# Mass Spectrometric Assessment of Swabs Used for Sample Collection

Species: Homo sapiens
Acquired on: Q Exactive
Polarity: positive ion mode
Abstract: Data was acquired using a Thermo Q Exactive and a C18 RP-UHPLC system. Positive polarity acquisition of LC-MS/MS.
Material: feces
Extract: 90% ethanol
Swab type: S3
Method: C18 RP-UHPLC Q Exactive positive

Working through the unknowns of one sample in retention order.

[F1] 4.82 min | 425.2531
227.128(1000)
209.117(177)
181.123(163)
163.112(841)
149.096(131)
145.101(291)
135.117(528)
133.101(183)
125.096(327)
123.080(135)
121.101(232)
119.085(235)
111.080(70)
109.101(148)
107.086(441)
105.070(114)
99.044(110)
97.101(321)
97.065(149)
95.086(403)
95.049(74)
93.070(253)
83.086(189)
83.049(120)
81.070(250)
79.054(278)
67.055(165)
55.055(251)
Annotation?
Ranked ion formulas (unconfirmed): C23H37O7+ 0.82. Assuming C23H37O7+: peaks explained: 227.128 C12H19O4+, 209.117 C12H17O3+, 181.123 C11H17O2+, 163.112 C11H15O+, 149.096 C10H13O+, 145.101 C11H13+, 135.117 C10H15+, 133.101 C10H13+, 123.080 C8H11O+, 119.085 C9H11+, 111.080 C7H11O+, 109.101 C8H13+, 107.086 C8H11+, 105.070 C8H9+, 99.044 C5H7O2+, 97.101 C7H13+, 97.065 C6H9O+, 95.086 C7H11+, 95.049 C6H7O+, 93.070 C7H9+, 83.086 C6H11+, 83.049 C5H7O+, 81.070 C6H9+, 79.054 C6H7+, 67.055 C5H7+, 55.055 C4H7+.

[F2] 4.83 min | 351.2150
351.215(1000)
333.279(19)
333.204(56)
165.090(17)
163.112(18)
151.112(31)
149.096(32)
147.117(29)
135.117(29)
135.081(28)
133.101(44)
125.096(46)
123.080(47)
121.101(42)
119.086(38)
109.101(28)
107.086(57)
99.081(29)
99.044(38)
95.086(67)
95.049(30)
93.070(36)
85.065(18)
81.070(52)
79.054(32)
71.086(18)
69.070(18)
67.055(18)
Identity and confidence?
Ion C20H31O5+, likely [M+H]+ of C20H30O5; structure open. Estimated probability 0.77.
Fragment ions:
  351.215 C20H31O5+ (precursor)
  165.090 C10H13O2+
  163.112 C11H15O+
  151.112 C10H15O+
  149.096 C10H13O+
  147.117 C11H15+
  135.117 C10H15+
  135.081 C9H11O+
  133.101 C10H13+
  123.080 C8H11O+
  119.086 C9H11+
  109.101 C8H13+
  107.086 C8H11+
  99.081 C6H11O+
  99.044 C5H7O2+
  95.086 C7H11+
  95.049 C6H7O+
  93.070 C7H9+
  85.065 C5H9O+
  81.070 C6H9+
  79.054 C6H7+
  71.086 C5H11+
  69.070 C5H9+
  67.055 C5H7+

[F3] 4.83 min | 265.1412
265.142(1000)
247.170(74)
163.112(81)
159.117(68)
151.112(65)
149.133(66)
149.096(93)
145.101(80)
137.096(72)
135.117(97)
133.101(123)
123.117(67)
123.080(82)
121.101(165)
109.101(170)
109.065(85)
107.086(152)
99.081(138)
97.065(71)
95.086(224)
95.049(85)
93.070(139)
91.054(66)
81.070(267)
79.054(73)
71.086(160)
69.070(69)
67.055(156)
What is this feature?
Ion C13H22NaO4+, likely [M+Na]+ of C13H22O4; structure open. Estimated probability 0.74.
Fragment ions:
  265.142 C13H22NaO4+ (precursor)
  163.112 C11H15O+
  159.117 C12H15+
  151.112 C10H15O+
  149.133 C11H17+
  149.096 C10H13O+
  145.101 C11H13+
  137.096 C9H13O+
  135.117 C10H15+
  133.101 C10H13+
  123.117 C9H15+
  123.080 C8H11O+
  109.101 C8H13+
  109.065 C7H9O+
  107.086 C8H11+
  99.081 C6H11O+
  97.065 C6H9O+
  95.086 C7H11+
  95.049 C6H7O+
  93.070 C7H9+
  91.054 C7H7+
  81.070 C6H9+
  79.054 C6H7+
  71.086 C5H11+
  69.070 C5H9+
  67.055 C5H7+

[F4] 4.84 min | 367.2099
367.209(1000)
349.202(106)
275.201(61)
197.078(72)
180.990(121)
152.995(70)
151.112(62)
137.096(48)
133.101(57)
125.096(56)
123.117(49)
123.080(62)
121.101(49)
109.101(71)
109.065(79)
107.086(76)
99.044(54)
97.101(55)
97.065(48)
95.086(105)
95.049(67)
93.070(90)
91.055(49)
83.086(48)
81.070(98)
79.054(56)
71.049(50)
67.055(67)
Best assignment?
Fragments with one fitting formula: 137.096 C9H13O+, 133.101 C10H13+, 123.117 C9H15+, 123.080 C8H11O+, 109.101 C8H13+, 109.065 C7H9O+, 107.086 C8H11+, 97.101 C7H13+, 97.065 C6H9O+, 95.086 C7H11+, 93.070 C7H9+, 91.055 C7H7+, 83.086 C6H11+, 81.070 C6H9+, 79.054 C6H7+, 71.049 C4H7O+, 67.055 C5H7+. Commonly read as 91.055 (benzyl or tropylium), though other structures fit.

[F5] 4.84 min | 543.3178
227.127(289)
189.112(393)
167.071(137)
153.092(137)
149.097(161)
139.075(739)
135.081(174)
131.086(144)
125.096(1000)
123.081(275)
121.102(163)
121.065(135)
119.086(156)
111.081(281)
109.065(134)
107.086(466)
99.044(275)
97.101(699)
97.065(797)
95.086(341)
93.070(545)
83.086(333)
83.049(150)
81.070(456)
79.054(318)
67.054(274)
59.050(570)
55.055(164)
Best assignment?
Fragments with one fitting formula: 153.092 C9H13O2+, 149.097 C10H13O+, 135.081 C9H11O+, 131.086 C10H11+, 123.081 C8H11O+, 121.065 C8H9O+, 119.086 C9H11+, 111.081 C7H11O+, 109.065 C7H9O+, 107.086 C8H11+, 99.044 C5H7O2+, 97.101 C7H13+, 97.065 C6H9O+, 95.086 C7H11+, 93.070 C7H9+, 83.086 C6H11+, 83.049 C5H7O+, 81.070 C6H9+, 79.054 C6H7+, 67.054 C5H7+, 59.050 C3H7O+, 55.055 C4H7+. Ranked ion formulas (unconfirmed): C28H47O10+ 0.34. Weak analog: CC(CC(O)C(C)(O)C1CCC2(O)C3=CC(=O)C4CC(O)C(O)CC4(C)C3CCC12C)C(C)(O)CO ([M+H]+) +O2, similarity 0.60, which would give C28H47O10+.

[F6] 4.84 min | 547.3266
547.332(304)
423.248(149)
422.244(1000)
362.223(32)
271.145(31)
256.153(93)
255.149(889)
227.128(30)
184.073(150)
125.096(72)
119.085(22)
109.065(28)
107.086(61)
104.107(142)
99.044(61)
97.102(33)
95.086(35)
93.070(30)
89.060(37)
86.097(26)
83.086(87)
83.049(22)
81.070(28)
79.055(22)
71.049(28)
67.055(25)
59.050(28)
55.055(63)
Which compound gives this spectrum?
Ion C32H43N4O4+, likely [M+H]+ of C32H42N4O4; structure open. A better scan would help confirm this. Estimated probability 0.73.
Fragment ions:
  547.332 C32H43N4O4+ (precursor)
  422.244 C25H32N3O3+
  255.149 C16H19N2O+
  184.073 C9H12O4+•
  107.086 C8H11+
  104.107 C5H14NO+
  99.044 C5H7O2+
  83.086 C6H11+
  55.055 C4H7+

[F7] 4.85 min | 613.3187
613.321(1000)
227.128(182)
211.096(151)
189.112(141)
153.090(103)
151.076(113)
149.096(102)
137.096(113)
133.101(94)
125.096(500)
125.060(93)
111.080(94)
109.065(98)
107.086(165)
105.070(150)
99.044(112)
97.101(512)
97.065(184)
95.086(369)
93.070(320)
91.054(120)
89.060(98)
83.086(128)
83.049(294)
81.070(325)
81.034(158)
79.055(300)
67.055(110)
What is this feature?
Fragments with one fitting formula: 151.076 C9H11O2+, 149.096 C10H13O+, 133.101 C10H13+, 125.060 C7H9O2+, 111.080 C7H11O+, 107.086 C8H11+, 105.070 C8H9+, 99.044 C5H7O2+, 97.101 C7H13+, 97.065 C6H9O+, 95.086 C7H11+, 93.070 C7H9+, 91.054 C7H7+, 89.060 C4H9O2+, 83.086 C6H11+, 83.049 C5H7O+, 81.070 C6H9+, 81.034 C5H5O+, 79.055 C6H7+, 67.055 C5H7+. Commonly read as 91.054 (benzyl or tropylium), 89.060 (polyethylene glycol unit), though other structures fit.

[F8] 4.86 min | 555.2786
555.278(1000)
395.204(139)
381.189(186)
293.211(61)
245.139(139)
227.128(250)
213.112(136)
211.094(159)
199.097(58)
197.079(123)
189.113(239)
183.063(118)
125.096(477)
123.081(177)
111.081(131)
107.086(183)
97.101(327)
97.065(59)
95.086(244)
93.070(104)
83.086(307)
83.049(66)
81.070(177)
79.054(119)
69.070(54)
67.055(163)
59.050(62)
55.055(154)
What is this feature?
Fragments with one fitting formula: 123.081 C8H11O+, 111.081 C7H11O+, 107.086 C8H11+, 97.101 C7H13+, 97.065 C6H9O+, 95.086 C7H11+, 93.070 C7H9+, 83.086 C6H11+, 83.049 C5H7O+, 81.070 C6H9+, 79.054 C6H7+, 69.070 C5H9+, 67.055 C5H7+, 59.050 C3H7O+, 55.055 C4H7+. Ranked ion formulas (unconfirmed): C26H44NaO11+ 0.14.

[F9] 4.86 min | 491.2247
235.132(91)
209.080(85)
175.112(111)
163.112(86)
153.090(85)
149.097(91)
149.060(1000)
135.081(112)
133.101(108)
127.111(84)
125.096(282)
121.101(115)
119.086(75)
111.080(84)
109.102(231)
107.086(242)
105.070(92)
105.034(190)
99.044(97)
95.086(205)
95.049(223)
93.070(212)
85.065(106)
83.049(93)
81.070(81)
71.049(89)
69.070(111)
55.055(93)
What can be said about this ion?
Fragments with one fitting formula: 163.112 C11H15O+, 149.097 C10H13O+, 135.081 C9H11O+, 133.101 C10H13+, 119.086 C9H11+, 111.080 C7H11O+, 109.102 C8H13+, 107.086 C8H11+, 105.070 C8H9+, 99.044 C5H7O2+, 95.086 C7H11+, 95.049 C6H7O+, 93.070 C7H9+, 85.065 C5H9O+, 83.049 C5H7O+, 81.070 C6H9+, 71.049 C4H7O+, 69.070 C5H9+, 55.055 C4H7+. Ranked ion formulas (unconfirmed): C21H35N2O11+ 0.26.

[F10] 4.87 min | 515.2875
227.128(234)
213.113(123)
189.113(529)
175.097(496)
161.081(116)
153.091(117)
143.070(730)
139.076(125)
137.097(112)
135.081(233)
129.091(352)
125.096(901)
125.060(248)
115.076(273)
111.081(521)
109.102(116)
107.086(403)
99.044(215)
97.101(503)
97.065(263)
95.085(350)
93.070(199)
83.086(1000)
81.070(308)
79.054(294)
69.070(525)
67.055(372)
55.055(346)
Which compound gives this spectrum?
Fragments with one fitting formula: 143.070 C7H11O3+, 137.097 C9H13O+, 135.081 C9H11O+, 129.091 C7H13O2+, 125.060 C7H9O2+, 115.076 C6H11O2+, 111.081 C7H11O+, 109.102 C8H13+, 107.086 C8H11+, 99.044 C5H7O2+, 97.101 C7H13+, 97.065 C6H9O+, 95.085 C7H11+, 93.070 C7H9+, 83.086 C6H11+, 81.070 C6H9+, 79.054 C6H7+, 69.070 C5H9+, 67.055 C5H7+, 55.055 C4H7+.

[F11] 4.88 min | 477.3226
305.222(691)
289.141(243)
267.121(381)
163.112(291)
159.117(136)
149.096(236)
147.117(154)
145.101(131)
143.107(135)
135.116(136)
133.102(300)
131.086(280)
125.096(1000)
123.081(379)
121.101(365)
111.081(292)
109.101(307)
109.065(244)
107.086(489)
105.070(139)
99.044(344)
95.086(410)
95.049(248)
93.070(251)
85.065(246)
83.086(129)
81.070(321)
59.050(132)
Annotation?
Ion formula probably C28H45O6+. A better scan would help confirm this. Estimated probability 0.85.
Fragment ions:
  163.112 C11H15O+
  159.117 C12H15+
  149.096 C10H13O+
  147.117 C11H15+
  145.101 C11H13+
  143.107 C8H15O2+
  135.116 C10H15+
  133.102 C10H13+
  131.086 C10H11+
  123.081 C8H11O+
  111.081 C7H11O+
  109.101 C8H13+
  109.065 C7H9O+
  107.086 C8H11+
  105.070 C8H9+
  99.044 C5H7O2+
  95.086 C7H11+
  95.049 C6H7O+
  93.070 C7H9+
  85.065 C5H9O+
  83.086 C6H11+
  81.070 C6H9+
  59.050 C3H7O+

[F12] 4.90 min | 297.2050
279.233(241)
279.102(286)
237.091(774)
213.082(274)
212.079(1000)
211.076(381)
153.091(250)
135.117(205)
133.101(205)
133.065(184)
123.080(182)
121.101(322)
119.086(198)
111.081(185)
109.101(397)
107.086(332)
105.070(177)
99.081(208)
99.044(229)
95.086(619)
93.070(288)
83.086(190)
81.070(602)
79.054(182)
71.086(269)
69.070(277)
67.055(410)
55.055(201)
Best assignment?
Composition C17H29O4+; not identified further. Estimated probability 0.96.
Fragment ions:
  153.091 C9H13O2+
  135.117 C10H15+
  133.101 C10H13+
  133.065 C9H9O+
  123.080 C8H11O+
  119.086 C9H11+
  111.081 C7H11O+
  109.101 C8H13+
  107.086 C8H11+
  105.070 C8H9+
  99.081 C6H11O+
  99.044 C5H7O2+
  95.086 C7H11+
  93.070 C7H9+
  83.086 C6H11+
  81.070 C6H9+
  79.054 C6H7+
  71.086 C5H11+
  69.070 C5H9+
  67.055 C5H7+
  55.055 C4H7+

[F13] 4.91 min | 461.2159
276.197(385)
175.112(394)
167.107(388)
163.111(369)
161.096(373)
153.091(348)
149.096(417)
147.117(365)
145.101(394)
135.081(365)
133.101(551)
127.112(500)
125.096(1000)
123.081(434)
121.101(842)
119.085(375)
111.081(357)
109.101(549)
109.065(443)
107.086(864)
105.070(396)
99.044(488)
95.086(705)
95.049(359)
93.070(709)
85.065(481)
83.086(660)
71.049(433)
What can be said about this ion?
Ranked ion formulas (unconfirmed): C25H33O8+ 0.73. Top candidate: [M+H]+ of C25H32O8. Assuming C25H33O8+: main product ions: 175.112 C12H15O+, 167.107 C10H15O2+, 163.111 C11H15O+, 161.096 C11H13O+, 153.091 C9H13O2+, 149.096 C10H13O+, 147.117 C11H15+, 145.101 C11H13+, 135.081 C9H11O+, 133.101 C10H13+, 127.112 C8H15O+, 123.081 C8H11O+, 119.085 C9H11+, 111.081 C7H11O+, 109.101 C8H13+, 109.065 C7H9O+, 107.086 C8H11+, 105.070 C8H9+, 99.044 C5H7O2+, 95.086 C7H11+, 95.049 C6H7O+, 93.070 C7H9+, 85.065 C5H9O+, 83.086 C6H11+, 71.049 C4H7O+.

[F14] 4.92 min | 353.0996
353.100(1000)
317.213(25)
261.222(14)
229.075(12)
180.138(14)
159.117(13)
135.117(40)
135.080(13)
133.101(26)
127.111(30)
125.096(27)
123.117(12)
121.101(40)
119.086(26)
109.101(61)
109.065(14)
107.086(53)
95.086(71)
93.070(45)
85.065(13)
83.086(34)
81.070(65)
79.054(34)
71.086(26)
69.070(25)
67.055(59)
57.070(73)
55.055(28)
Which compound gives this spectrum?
Ion formula probably C18H18NaO6+. Estimated probability 0.63.
Fragment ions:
  353.100 C18H18NaO6+ (precursor)
  159.117 C12H15+
  135.117 C10H15+
  135.080 C9H11O+
  133.101 C10H13+
  119.086 C9H11+
  109.101 C8H13+
  109.065 C7H9O+
  107.086 C8H11+
  95.086 C7H11+
  93.070 C7H9+
  85.065 C5H9O+
  83.086 C6H11+
  81.070 C6H9+
  79.054 C6H7+
  71.086 C5H11+
  69.070 C5H9+
  67.055 C5H7+
  57.070 C4H9+
  55.055 C4H7+

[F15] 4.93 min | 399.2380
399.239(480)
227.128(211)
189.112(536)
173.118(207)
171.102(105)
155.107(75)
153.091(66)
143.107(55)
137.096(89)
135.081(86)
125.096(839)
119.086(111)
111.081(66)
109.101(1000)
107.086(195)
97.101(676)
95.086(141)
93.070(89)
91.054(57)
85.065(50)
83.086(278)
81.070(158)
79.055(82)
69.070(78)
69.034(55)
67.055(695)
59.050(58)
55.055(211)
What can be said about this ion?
Ion C21H35O7+, likely [M+H]+ of C21H34O7; structure open. Estimated probability 0.72.
Fragment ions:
  399.239 C21H35O7+ (precursor)
  227.128 C12H19O4+
  189.112 C9H17O4+
  173.118 C9H17O3+
  171.102 C9H15O3+
  155.107 C9H15O2+
  153.091 C9H13O2+
  143.107 C8H15O2+
  137.096 C9H13O+
  135.081 C9H11O+
  119.086 C9H11+
  111.081 C7H11O+
  109.101 C8H13+
  107.086 C8H11+
  97.101 C7H13+
  95.086 C7H11+
  93.070 C7H9+
  91.054 C7H7+
  85.065 C5H9O+
  83.086 C6H11+
  81.070 C6H9+
  79.055 C6H7+
  69.070 C5H9+
  69.034 C4H5O+
  67.055 C5H7+
  59.050 C3H7O+
  55.055 C4H7+

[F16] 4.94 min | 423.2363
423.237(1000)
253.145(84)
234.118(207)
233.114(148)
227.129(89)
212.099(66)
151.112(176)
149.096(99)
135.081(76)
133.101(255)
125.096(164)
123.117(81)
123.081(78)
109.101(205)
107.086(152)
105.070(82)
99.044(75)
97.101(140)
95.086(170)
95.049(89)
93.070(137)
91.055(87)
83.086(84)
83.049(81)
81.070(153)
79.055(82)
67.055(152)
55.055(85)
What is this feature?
Fragments with one fitting formula: 149.096 C10H13O+, 135.081 C9H11O+, 133.101 C10H13+, 123.117 C9H15+, 123.081 C8H11O+, 109.101 C8H13+, 107.086 C8H11+, 105.070 C8H9+, 99.044 C5H7O2+, 97.101 C7H13+, 95.086 C7H11+, 95.049 C6H7O+, 93.070 C7H9+, 91.055 C7H7+, 83.086 C6H11+, 83.049 C5H7O+, 81.070 C6H9+, 79.055 C6H7+, 67.055 C5H7+, 55.055 C4H7+. Commonly read as 91.055 (benzyl or tropylium), though other structures fit.

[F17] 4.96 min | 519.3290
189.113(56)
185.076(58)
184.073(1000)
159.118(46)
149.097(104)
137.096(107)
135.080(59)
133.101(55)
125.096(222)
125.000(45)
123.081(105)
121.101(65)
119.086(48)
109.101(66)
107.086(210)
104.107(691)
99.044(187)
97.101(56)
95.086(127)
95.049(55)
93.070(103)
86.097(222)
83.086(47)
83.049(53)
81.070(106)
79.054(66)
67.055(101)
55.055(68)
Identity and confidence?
Fragments with one fitting formula: 149.097 C10H13O+, 137.096 C9H13O+, 135.080 C9H11O+, 133.101 C10H13+, 123.081 C8H11O+, 109.101 C8H13+, 107.086 C8H11+, 104.107 C5H14NO+, 99.044 C5H7O2+, 97.101 C7H13+, 95.086 C7H11+, 95.049 C6H7O+, 93.070 C7H9+, 86.097 C5H12N+, 83.049 C5H7O+, 81.070 C6H9+, 79.054 C6H7+, 67.055 C5H7+, 55.055 C4H7+. Commonly read as 104.107 (choline), though other structures fit.

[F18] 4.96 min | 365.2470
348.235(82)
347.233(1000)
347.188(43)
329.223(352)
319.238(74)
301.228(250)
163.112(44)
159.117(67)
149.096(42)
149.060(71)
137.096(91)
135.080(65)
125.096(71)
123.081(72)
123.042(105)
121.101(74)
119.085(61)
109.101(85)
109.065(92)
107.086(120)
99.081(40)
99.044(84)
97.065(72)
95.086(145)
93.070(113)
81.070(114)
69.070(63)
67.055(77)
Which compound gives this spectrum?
Fragments with one fitting formula: 159.117 C12H15+, 123.081 C8H11O+, 119.085 C9H11+, 109.101 C8H13+, 109.065 C7H9O+, 107.086 C8H11+, 99.044 C5H7O2+, 97.065 C6H9O+, 95.086 C7H11+, 93.070 C7H9+, 81.070 C6H9+, 69.070 C5H9+, 67.055 C5H7+.

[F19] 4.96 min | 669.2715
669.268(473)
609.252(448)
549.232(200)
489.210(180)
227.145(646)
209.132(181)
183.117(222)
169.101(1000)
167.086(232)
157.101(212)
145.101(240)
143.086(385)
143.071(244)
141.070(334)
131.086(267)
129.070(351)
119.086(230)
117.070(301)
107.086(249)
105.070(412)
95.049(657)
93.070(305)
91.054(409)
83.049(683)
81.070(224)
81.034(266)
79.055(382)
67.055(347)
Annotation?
Ion C30H46NaO15+, likely [M+Na]+ of C30H46O15; structure open. Another ion of the same compound would help confirm this. Estimated probability 0.83.
Fragment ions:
  669.268 C30H46NaO15+ (precursor)
  609.252 C28H42NaO13+ (loss of C2H4O2)
  489.210 C24H34NaO9+
  209.132 C16H17+
  183.117 C14H15+
  169.101 C13H13+
  167.086 C13H11+
  157.101 C12H13+
  145.101 C11H13+
  143.086 C11H11+
  143.071 C7H11O3+
  141.070 C11H9+
  131.086 C10H11+
  129.070 C10H9+
  119.086 C9H11+
  117.070 C9H9+
  107.086 C8H11+
  105.070 C8H9+
  95.049 C6H7O+
  93.070 C7H9+
  91.054 C7H7+
  83.049 C5H7O+
  81.070 C6H9+
  81.034 C5H5O+
  79.055 C6H7+
  67.055 C5H7+
